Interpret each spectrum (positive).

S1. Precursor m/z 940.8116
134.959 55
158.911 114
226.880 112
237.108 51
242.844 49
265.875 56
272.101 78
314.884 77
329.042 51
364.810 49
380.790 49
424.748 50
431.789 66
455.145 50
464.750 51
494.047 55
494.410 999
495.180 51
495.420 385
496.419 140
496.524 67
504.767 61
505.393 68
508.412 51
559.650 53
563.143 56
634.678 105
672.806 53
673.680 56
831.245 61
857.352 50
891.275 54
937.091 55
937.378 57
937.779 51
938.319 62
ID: Best ion formula, uncertain: C60H108NO6+. Retention 11.2 min.

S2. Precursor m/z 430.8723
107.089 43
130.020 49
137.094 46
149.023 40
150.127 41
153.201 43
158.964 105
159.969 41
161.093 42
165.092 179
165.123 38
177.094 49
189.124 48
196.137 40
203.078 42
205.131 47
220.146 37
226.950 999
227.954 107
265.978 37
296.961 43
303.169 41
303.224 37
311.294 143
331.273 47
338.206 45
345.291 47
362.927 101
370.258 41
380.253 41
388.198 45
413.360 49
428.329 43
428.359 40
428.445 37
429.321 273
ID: Reads as inorganic or metal-containing ion. This scan alone may not settle the call. Retention 11.4 min.

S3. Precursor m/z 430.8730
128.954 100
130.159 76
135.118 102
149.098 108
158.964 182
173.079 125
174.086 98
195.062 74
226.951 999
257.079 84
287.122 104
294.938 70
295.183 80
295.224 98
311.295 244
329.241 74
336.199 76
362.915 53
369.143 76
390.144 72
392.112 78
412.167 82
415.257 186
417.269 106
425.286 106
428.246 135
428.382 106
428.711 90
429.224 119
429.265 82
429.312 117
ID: Reads as inorganic or metal-containing ion. This scan alone may not settle the call. Retention 11.4 min.

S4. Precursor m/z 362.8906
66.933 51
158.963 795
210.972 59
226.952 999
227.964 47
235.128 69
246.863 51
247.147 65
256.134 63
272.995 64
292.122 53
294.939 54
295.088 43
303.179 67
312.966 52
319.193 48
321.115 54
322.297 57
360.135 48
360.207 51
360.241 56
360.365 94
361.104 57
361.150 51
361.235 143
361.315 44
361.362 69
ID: Reads as inorganic or metal-containing ion. Retention 12.3 min.

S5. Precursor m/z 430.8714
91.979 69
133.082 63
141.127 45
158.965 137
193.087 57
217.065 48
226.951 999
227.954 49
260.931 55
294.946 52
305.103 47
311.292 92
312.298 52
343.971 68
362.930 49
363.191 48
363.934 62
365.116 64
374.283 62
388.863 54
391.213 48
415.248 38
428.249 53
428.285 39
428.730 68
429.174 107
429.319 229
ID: Reads as inorganic or metal-containing ion. This scan alone may not settle the call. Retention 12.5 min.

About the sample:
Organism: Cyanobacteria
Instrument: maXis
Preparation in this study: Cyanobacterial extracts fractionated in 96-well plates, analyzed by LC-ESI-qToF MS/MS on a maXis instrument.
Method: LC-ESI-qToF MS/MS, maXis
Title: Cyanobacteria
